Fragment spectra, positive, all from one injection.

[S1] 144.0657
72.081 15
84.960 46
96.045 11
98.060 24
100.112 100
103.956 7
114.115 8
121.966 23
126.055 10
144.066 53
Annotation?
Precursor loses H2O to 126.055, CH2O2 to 98.060. Ion formula C6H10NO3+; adduct and structure open. Another ion of the same compound would help confirm this. Much of the strong signal is not assigned to this ion. tR 4.9 min.

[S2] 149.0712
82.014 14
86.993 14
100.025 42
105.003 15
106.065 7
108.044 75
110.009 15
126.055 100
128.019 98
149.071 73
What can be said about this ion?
Best ion formula, uncertain: C8H9N2O+. Much of the strong signal is not assigned to this ion. tR 5.0 min.

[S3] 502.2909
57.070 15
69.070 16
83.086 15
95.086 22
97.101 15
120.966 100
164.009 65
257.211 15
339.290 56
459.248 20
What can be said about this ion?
Ion formula C23H46NNaO7P+; adduct and structure open. Class: Glycerophospholipids. tR 5.1 min.

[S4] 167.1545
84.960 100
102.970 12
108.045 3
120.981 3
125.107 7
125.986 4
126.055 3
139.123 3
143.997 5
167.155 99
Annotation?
Best ion formula, uncertain: C10H19N2+. The call may need more than this one scan. Much of the strong signal is not assigned to this ion. tR 5.1 min.

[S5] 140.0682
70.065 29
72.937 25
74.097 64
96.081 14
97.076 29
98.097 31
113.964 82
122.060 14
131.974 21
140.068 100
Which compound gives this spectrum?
Fragments with one fitting formula: 70.065 C4H8N+. Often a marker: 70.065 (proline immonium); isomers are possible. Formula: undetermined. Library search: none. tR 5.1 min.

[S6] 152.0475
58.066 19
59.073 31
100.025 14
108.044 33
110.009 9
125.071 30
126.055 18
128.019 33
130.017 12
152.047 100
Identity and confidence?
Best ion formula, uncertain: C6H11KNO+. Another ion of the same compound would help confirm this. tR 5.2 min.

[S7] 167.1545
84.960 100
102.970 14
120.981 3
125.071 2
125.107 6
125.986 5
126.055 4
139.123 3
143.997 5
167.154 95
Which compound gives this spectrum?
Best ion formula, uncertain: C10H19N2+. May be an in-source fragment. Much of the strong signal is not assigned to this ion. tR 5.2 min.

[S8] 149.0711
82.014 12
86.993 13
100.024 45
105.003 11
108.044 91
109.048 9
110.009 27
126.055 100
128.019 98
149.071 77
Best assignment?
Best ion formula, uncertain: C8H9N2O+. Much of the strong signal is not assigned to this ion. tR 5.3 min.

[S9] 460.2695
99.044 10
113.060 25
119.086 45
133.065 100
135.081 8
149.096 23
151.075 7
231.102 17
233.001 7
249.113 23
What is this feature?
Fragments with one fitting formula: 149.096 C10H13O+, 119.086 C9H11+, 113.060 C6H9O2+. Formula candidates: C26H38NO6+ (score 0.49, explains 68%). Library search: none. tR 5.3 min.

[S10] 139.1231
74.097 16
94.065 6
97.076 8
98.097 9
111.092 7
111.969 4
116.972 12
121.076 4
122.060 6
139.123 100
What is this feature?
Precursor loses C2H4 to 111.092, C3H6 to 97.076, C2H7N to 94.065. Best ion formula, uncertain: C8H15N2+. tR 5.3 min.

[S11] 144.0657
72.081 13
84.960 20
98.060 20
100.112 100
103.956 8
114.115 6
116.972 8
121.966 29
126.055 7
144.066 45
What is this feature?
Precursor loses CH2O2 to 98.060. Ion formula C6H10NO3+; adduct and structure open. Another ion of the same compound would help confirm this. Much of the strong signal is not assigned to this ion. tR 5.3 min.

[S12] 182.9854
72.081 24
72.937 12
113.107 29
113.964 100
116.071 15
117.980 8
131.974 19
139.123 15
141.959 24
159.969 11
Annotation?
Likely inorganic or metal-containing ion. tR 5.3 min.

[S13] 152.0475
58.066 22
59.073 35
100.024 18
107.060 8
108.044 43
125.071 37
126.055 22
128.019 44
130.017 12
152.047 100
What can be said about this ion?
Best ion formula, uncertain: C6H11KNO+. Another ion of the same compound would help confirm this. Much of the strong signal is not assigned to this ion. tR 5.3 min.

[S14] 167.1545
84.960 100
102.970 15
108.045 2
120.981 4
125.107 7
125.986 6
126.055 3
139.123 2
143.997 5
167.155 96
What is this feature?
Best ion formula, uncertain: C10H19N2+. May be an in-source fragment. Much of the strong signal is not assigned to this ion. tR 5.4 min.

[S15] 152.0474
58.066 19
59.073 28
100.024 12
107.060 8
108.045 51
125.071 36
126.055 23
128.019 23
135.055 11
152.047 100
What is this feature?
Best ion formula, uncertain: C6H11KNO+. Another ion of the same compound would help confirm this. tR 5.7 min.

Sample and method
Source: Homo sapiens
MS platform: Q Exactive
Sample: material: human milk
